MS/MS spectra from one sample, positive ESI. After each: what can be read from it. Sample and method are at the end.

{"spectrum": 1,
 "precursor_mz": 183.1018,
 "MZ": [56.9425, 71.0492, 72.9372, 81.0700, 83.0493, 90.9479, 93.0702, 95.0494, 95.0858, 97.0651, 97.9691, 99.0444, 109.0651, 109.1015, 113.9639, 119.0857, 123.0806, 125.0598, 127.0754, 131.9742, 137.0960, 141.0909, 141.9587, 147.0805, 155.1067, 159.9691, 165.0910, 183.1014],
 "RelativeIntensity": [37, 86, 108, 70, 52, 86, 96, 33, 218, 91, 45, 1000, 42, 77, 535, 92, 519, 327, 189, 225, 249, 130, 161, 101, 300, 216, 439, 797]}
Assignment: Losses from the precursor: H2O to 165.0910, CO to 155.1067, CH2O2 to 137.0960, C2H4O2 to 123.0806. Main product ions: 165.0910 C10H13O2+, 123.0806 C8H11O+, 99.0444 C5H7O2+. Ion C10H15O3+, likely [M+H]+ of C10H14O3; structure open. tR 3.1 min.

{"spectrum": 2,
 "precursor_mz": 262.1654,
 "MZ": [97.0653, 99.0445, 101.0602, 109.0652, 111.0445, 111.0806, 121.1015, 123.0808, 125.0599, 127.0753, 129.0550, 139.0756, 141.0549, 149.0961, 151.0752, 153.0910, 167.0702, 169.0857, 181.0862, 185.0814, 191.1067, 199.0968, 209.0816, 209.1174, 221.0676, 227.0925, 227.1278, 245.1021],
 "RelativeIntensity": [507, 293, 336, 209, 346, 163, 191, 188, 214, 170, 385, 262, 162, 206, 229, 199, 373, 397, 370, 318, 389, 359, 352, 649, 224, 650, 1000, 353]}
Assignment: Losses from the precursor: H2O + NH3 to 227.1278. Ion C12H24NO5+, likely [M+NH4]+ of C12H20O5; structure open. tR 3.2 min.

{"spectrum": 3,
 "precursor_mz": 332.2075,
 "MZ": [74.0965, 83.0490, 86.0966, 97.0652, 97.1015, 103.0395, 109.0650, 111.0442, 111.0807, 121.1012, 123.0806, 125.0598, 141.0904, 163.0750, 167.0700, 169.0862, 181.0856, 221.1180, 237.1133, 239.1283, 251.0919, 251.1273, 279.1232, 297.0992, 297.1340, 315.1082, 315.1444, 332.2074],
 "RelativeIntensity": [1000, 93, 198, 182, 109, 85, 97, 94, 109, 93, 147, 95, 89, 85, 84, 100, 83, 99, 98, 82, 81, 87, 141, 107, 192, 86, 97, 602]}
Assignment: The ion is C16H30NO6+. This scan alone may not settle the call. tR 3.2 min.

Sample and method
Source given for the study: Cyanobacteria
Instrument: Q Exactive
Study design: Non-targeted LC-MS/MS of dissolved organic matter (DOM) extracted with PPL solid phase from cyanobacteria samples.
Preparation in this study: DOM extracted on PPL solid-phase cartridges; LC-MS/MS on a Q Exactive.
Extract: PPL solid phase extraction
Material: dissolved organic matter PPL extract
Dataset: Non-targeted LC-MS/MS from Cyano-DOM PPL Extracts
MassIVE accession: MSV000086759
